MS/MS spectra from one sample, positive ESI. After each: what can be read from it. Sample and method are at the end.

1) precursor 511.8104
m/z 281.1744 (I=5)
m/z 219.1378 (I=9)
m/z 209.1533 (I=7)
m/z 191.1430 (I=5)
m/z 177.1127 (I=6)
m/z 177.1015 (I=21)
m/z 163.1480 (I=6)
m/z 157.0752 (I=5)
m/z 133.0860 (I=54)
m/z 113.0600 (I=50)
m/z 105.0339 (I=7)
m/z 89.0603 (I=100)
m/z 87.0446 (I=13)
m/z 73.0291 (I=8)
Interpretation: Small ions: 113.0600 C6H9O2+, 89.0603 C4H9O2+, 87.0446 C4H7O2+, 73.0291 C3H5O2+. Possible markers: 89.0603 (polyethylene glycol unit). Formula: undetermined. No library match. Eluted at 10.5 min.

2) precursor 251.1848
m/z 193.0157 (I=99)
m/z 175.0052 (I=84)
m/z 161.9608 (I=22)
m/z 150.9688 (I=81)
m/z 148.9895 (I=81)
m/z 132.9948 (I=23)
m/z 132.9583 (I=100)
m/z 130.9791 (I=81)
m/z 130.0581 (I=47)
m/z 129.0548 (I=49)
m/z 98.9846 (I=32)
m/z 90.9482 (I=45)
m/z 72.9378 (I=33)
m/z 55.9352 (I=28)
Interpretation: Formula: undetermined. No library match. Eluted at 10.5 min.

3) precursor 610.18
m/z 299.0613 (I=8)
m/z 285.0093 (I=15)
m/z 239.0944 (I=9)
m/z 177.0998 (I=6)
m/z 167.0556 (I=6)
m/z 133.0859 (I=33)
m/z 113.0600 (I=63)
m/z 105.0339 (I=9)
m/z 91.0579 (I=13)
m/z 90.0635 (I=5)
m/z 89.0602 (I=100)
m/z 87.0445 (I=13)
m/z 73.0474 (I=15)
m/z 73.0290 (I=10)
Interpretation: Small ions: 113.0600 C6H9O2+, 89.0602 C4H9O2+, 87.0445 C4H7O2+, 73.0290 C3H5O2+. Possible markers: 89.0602 (polyethylene glycol unit). Formula: undetermined. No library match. Eluted at 10.5 min.

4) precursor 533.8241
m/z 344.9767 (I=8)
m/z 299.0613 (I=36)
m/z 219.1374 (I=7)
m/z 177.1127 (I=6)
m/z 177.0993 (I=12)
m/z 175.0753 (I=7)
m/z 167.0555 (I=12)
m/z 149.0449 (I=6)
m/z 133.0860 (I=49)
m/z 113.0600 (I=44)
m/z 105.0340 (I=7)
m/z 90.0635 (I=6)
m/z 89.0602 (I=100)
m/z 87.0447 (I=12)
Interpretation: Small ions: 113.0600 C6H9O2+, 89.0602 C4H9O2+, 87.0447 C4H7O2+. Possible markers: 89.0602 (polyethylene glycol unit). Formula: undetermined. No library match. Eluted at 10.5 min.

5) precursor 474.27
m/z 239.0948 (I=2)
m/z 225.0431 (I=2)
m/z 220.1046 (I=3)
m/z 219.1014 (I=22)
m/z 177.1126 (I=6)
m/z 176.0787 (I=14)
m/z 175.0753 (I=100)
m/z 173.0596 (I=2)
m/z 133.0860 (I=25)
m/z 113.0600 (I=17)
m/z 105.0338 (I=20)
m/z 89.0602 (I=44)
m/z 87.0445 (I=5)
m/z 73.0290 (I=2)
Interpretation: Small ions: 113.0600 C6H9O2+, 89.0602 C4H9O2+. Possible markers: 89.0602 (polyethylene glycol unit). Formula: undetermined. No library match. Eluted at 10.5 min.

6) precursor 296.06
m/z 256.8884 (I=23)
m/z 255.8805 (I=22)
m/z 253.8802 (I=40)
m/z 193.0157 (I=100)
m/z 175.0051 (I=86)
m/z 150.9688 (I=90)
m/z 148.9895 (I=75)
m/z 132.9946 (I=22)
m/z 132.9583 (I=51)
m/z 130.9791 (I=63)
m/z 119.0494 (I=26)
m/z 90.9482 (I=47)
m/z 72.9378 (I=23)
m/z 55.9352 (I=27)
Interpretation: Likely iron adduct ion: FeC15H16N2O+. Eluted at 10.5 min.

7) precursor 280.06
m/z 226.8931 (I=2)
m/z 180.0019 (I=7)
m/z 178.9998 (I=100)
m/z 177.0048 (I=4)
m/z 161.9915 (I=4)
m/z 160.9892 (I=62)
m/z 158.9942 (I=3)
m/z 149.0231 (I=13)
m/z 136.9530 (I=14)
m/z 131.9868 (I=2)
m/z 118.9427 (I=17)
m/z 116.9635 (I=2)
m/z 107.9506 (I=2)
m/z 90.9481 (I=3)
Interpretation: Likely metal adduct ion. Eluted at 10.5 min.

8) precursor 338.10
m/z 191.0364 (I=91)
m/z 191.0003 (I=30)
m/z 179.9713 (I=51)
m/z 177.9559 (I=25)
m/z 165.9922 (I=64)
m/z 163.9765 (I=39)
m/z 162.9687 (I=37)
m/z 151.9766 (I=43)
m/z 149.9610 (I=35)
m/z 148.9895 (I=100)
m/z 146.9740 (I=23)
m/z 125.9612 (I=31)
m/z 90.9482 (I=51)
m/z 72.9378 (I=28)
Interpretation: Likely iron adduct ion: FeC10H24N3O6+. Eluted at 10.5 min.

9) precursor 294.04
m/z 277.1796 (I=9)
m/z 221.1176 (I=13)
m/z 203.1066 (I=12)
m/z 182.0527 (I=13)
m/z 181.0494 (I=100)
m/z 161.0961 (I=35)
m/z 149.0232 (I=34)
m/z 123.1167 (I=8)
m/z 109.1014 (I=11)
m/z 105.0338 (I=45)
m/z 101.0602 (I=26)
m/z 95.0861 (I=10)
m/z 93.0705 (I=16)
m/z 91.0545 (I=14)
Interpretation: Small ions: 101.0602 C5H9O2+, 93.0705 C7H9+, 91.0545 C7H7+. Formula: undetermined. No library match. Eluted at 10.5 min.

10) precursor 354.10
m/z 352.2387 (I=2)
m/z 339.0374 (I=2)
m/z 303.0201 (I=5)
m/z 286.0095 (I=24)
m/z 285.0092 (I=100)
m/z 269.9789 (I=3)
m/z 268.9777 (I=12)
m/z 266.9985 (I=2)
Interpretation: Likely siloxane background ion. Eluted at 10.5 min.

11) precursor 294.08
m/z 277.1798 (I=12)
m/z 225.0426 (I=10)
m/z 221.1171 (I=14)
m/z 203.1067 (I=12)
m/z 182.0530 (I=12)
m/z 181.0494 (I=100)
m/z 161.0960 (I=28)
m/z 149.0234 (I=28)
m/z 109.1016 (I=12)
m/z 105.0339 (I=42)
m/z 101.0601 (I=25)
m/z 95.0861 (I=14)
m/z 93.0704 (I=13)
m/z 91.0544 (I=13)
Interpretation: Small ions: 109.1016 C8H13+, 101.0601 C5H9O2+, 95.0861 C7H11+, 93.0704 C7H9+, 91.0544 C7H7+. Formula: undetermined. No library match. Eluted at 10.5 min.

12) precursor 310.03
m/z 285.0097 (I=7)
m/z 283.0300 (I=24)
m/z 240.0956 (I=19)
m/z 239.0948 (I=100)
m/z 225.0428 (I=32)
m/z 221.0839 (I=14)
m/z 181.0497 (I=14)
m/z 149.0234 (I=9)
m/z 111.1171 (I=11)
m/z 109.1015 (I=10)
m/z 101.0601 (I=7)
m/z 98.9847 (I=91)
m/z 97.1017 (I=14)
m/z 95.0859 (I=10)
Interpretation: Small ions: 109.1015 C8H13+, 101.0601 C5H9O2+, 97.1017 C7H13+, 95.0859 C7H11+. Formula: undetermined. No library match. Eluted at 10.5 min.

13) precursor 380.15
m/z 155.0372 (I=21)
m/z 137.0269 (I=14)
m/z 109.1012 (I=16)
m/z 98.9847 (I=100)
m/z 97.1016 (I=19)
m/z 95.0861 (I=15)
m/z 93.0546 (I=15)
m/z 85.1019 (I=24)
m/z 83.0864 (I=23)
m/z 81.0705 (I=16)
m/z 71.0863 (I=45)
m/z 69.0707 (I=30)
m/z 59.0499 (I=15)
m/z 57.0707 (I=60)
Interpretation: Small ions: 109.1012 C8H13+, 97.1016 C7H13+, 95.0861 C7H11+, 93.0546 C3H9O3+, 85.1019 C6H13+, 83.0864 C6H11+, 81.0705 C6H9+, 71.0863 C5H11+, 69.0707 C5H9+, 59.0499 C3H7O+, 57.0707 C4H9+. Formula: undetermined. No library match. Eluted at 10.5 min.

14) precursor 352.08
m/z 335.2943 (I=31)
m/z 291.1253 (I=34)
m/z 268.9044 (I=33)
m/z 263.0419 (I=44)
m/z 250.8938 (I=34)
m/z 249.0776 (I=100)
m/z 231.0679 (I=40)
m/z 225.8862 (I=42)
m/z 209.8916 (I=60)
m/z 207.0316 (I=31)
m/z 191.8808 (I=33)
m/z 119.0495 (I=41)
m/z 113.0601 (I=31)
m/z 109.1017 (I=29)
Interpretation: Small ions: 113.0601 C6H9O2+, 109.1017 C8H13+. Formula: undetermined. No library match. Eluted at 10.5 min.

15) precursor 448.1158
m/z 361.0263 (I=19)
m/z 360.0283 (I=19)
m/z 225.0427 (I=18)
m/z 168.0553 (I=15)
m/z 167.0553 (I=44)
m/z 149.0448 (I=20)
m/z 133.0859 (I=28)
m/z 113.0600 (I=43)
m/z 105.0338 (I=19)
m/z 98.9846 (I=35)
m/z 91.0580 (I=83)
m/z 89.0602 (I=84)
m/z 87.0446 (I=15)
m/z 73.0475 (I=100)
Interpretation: Small ions: 113.0600 C6H9O2+, 89.0602 C4H9O2+, 87.0446 C4H7O2+. Possible markers: 89.0602 (polyethylene glycol unit). Formula: undetermined. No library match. Eluted at 10.5 min.

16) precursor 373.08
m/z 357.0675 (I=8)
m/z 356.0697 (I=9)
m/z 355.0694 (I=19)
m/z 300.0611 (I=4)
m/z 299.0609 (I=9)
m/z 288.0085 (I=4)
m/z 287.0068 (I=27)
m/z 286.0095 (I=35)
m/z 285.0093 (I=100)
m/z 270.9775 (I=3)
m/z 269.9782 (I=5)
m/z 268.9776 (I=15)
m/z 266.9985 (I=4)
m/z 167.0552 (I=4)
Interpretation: Likely siloxane background ion. Eluted at 10.5 min.

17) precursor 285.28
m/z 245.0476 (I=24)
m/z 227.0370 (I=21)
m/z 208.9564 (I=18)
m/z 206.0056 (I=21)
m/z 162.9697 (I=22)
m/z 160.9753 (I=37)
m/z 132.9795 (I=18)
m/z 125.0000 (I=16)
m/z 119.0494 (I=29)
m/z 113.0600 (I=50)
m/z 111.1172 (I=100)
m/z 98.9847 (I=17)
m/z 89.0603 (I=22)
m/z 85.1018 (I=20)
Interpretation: Small ions: 111.1172 C8H15+, 89.0603 C4H9O2+, 85.1018 C6H13+. Possible markers: 89.0603 (polyethylene glycol unit). Formula: undetermined. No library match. Eluted at 10.5 min.

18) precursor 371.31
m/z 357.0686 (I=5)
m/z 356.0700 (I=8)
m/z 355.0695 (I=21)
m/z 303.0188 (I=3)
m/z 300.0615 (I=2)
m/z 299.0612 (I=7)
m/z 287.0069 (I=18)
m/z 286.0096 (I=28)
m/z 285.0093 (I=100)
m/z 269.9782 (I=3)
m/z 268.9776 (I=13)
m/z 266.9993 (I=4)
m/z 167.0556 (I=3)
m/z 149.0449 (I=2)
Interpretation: Likely siloxane background ion. Eluted at 10.5 min.

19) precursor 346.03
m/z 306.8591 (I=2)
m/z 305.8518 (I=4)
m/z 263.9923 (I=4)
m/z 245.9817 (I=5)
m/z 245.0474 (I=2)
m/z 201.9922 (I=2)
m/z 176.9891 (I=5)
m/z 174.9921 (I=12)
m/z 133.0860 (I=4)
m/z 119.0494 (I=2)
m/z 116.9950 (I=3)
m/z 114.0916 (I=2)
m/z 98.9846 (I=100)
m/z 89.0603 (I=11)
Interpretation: Small ions: 89.0603 C4H9O2+. Formula: undetermined. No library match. Eluted at 10.5 min.

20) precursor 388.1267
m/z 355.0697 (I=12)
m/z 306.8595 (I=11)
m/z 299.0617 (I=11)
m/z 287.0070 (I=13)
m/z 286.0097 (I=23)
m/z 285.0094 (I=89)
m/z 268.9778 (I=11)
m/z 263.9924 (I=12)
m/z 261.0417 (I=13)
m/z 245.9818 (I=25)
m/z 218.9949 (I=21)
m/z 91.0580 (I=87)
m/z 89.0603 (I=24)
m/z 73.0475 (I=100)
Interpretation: Likely siloxane background ion. Eluted at 10.5 min.

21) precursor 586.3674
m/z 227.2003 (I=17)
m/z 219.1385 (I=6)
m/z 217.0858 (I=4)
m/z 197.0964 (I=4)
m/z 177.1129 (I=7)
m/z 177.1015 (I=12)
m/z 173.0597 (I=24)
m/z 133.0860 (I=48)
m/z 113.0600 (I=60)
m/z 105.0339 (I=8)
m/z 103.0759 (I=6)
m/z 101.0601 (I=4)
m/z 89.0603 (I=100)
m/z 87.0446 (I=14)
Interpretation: Small ions: 113.0600 C6H9O2+, 103.0759 C5H11O2+, 89.0603 C4H9O2+, 87.0446 C4H7O2+. Possible markers: 89.0603 (polyethylene glycol unit). Formula: undetermined. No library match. Eluted at 10.6 min.

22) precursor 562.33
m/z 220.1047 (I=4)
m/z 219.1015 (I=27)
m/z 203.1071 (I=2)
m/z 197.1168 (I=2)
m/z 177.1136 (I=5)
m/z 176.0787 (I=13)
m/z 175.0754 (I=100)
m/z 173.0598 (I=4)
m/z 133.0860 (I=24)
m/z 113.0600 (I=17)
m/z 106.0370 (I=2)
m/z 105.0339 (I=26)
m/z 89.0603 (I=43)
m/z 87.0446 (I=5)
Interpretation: Small ions: 113.0600 C6H9O2+, 89.0603 C4H9O2+. Possible markers: 89.0603 (polyethylene glycol unit). Formula: undetermined. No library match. Eluted at 10.6 min.

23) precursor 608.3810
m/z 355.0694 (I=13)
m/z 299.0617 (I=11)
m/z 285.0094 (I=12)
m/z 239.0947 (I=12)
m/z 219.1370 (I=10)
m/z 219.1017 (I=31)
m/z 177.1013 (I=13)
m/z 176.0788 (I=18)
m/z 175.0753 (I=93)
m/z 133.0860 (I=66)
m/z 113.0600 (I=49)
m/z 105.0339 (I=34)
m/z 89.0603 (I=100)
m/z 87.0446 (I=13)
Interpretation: Small ions: 113.0600 C6H9O2+, 89.0603 C4H9O2+, 87.0446 C4H7O2+. Possible markers: 89.0603 (polyethylene glycol unit). Formula: undetermined. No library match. Eluted at 10.6 min.

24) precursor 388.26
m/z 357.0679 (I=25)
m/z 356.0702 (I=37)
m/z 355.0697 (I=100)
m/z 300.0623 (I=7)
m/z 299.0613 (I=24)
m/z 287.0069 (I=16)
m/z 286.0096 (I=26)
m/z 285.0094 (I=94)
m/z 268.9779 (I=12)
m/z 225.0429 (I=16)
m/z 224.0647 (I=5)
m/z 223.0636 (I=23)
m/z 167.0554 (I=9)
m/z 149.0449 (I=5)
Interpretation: Likely siloxane background ion. Eluted at 10.6 min.

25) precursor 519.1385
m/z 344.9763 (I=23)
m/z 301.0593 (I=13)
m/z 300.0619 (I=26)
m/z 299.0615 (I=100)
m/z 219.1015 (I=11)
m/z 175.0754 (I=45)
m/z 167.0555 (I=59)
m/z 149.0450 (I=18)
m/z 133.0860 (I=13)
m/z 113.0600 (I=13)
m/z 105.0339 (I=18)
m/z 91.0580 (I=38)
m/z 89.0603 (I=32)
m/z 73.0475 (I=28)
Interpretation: Likely siloxane background ion. Eluted at 10.6 min.

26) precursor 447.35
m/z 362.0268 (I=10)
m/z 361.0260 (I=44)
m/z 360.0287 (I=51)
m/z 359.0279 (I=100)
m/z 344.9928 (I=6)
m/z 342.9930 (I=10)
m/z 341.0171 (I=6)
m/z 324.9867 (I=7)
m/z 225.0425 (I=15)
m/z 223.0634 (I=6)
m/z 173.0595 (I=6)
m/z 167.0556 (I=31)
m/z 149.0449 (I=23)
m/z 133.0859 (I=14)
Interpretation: Likely siloxane background ion. Eluted at 10.6 min.

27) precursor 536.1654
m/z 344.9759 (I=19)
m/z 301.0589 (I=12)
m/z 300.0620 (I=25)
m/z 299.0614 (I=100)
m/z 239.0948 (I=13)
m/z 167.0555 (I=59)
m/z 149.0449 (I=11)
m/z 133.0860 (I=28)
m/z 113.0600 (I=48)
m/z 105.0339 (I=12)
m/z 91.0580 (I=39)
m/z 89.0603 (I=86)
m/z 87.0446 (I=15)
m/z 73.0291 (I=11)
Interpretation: Small ions: 113.0600 C6H9O2+, 89.0603 C4H9O2+, 87.0446 C4H7O2+, 73.0291 C3H5O2+. Possible markers: 89.0603 (polyethylene glycol unit). Formula: undetermined. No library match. Eluted at 10.6 min.

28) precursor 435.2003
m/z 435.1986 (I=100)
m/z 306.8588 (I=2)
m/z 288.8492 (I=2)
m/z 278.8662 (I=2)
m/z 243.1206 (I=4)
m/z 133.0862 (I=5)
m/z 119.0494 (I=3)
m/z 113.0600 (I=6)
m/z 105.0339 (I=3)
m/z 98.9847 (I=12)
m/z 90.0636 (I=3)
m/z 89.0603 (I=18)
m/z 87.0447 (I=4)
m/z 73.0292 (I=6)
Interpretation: Small ions: 133.0862 C6H13O3+, 113.0600 C6H9O2+, 89.0603 C4H9O2+, 87.0447 C4H7O2+, 73.0292 C3H5O2+. Possible markers: 133.0862 (polyethylene glycol unit), 89.0603 (polyethylene glycol unit). Formula: undetermined. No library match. Eluted at 10.6 min.

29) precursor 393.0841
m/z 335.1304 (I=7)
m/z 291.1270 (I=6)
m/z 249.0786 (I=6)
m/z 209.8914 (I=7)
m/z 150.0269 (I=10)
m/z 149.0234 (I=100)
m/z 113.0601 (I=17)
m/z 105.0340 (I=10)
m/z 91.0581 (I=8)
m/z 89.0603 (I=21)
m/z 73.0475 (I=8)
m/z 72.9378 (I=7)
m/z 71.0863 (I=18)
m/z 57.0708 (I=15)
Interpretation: Small ions: 113.0601 C6H9O2+, 89.0603 C4H9O2+, 71.0863 C5H11+. Possible markers: 89.0603 (polyethylene glycol unit). Formula: undetermined. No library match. Eluted at 10.6 min.

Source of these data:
Sample origin: Theonella swinhoei
MS platform: Q Exactive
Preparation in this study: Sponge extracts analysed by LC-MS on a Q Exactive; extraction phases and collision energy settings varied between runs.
Study: Theonella swinhoei (white chemotype)
